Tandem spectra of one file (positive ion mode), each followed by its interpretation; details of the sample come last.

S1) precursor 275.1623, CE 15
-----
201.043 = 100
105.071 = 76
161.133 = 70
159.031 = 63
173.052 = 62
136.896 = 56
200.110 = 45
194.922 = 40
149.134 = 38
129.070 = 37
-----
Fragments with one fitting formula: 161.133 C12H17+, 149.134 C11H17+, 129.070 C10H9+, 105.071 C8H9+. Formula: undetermined. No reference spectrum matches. Retention time: 7.6 min.

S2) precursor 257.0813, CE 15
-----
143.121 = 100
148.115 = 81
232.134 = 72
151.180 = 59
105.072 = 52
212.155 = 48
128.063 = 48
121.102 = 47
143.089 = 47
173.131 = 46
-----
Ion formula C15H13O4+; adduct and structure open. This scan alone may not settle the call. Some main peaks are unassigned, so the spectrum may be mixed. Retention time: 7.5 min.

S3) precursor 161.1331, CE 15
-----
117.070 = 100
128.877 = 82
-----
Tentative composition C12H17+. May be an in-source fragment. Estimated probability 0.77. Retention time: 8.1 min.
Peaks:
- m/z 117.070 C9H9+ (loss of C3H8)

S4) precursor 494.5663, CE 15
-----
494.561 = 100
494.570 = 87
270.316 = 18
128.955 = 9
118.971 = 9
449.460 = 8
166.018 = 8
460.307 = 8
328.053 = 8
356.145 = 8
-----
Tentative composition C34H72N+. Retention time: 9.6 min.

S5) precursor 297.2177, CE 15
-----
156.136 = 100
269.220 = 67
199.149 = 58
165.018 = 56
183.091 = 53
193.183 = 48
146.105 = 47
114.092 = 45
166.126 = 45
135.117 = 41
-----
Fragments with one fitting formula: 135.117 C10H15+. Formula: undetermined. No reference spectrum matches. Retention time: 7.8 min.

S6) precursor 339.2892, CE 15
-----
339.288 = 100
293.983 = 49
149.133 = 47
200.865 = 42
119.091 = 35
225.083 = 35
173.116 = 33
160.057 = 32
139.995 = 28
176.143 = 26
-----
Ion formula C21H39O3+; adduct and structure open. May be an in-source fragment. Some main peaks are unassigned, so the spectrum may be mixed. Retention time: 8.7 min.

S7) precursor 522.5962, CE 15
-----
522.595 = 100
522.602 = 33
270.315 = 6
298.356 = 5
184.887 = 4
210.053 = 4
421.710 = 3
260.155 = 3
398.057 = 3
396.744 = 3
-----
Tentative composition C36H76N+. Retention time: 9.8 min.

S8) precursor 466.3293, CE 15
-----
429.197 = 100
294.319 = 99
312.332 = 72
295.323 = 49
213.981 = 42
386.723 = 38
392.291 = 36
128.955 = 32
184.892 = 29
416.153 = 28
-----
Tentative composition C23H49NO6P+. Some main peaks are unassigned, so the spectrum may be mixed. Retention time: 9.5 min.

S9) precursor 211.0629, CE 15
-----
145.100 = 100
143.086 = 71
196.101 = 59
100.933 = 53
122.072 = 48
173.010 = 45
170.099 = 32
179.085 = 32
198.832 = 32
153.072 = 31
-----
Formula: undetermined. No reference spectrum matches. Retention time: 7.2 min.

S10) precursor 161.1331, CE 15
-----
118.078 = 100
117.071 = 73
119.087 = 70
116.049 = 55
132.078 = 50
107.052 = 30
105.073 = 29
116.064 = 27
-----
Tentative composition C12H17+. Estimated probability 0.51. Retention time: 7.2 min.
Peaks:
- m/z 117.071 C9H9+ (loss of C3H8)
- m/z 119.087 C9H11+ (loss of C3H6)

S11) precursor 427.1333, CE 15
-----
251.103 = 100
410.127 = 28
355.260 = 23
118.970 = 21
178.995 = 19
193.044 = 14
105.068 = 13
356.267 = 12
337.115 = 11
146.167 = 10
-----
Neutral losses: C6H8O6 to 251.103. Fragments with one fitting formula: 146.167 C7H20N3+. Formula: undetermined. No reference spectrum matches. Retention time: 7.4 min.

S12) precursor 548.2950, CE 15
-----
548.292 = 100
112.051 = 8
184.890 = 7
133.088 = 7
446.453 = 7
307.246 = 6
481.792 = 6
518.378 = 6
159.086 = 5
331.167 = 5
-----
Tentative composition C24H48NNaO9P+. Another ion of the same compound would help confirm this. Retention time: 8.7 min.

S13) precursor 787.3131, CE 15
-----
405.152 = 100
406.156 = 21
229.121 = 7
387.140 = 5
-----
Tentative composition C38H52NaO16+. Estimated probability 0.50. Retention time: 7.2 min.

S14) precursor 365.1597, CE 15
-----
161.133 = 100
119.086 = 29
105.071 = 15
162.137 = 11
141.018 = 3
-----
C19H25O7+; most likely C19H24O7 as [M+H]+. No structure assigned. Estimated probability 0.78. Retention time: 7.2 min.
Peaks:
- m/z 105.071 C8H9+
- m/z 119.086 C9H11+
- m/z 161.133 C12H17+
Candidates, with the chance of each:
- CC(C)Cc1ccc(C(C)C(=O)OCC(O)C2OC(=O)C(O)=C2O)cc1 as [M+H]+ (0.25)
- CC(C)Cc1ccc(C(C)C(=O)OC2OC(C(=O)O)C(O)C(O)C2O)cc1 as [M+H-H2O]+ (0.18)
- CC(C)Cc1ccc(C(C)C(=O)OC2C(=O)C(=O)OC2C(O)CO)cc1 as [M+H]+ (0.07)
- not listed (0.50)

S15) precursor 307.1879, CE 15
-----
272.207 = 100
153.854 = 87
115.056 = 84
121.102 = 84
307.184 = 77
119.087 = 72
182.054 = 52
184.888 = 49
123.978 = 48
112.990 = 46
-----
Fragments with one fitting formula: 121.102 C9H13+. Formula: undetermined. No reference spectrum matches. Retention time: 8.1 min.

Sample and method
Instrument: Waters SYNAPT G2-S
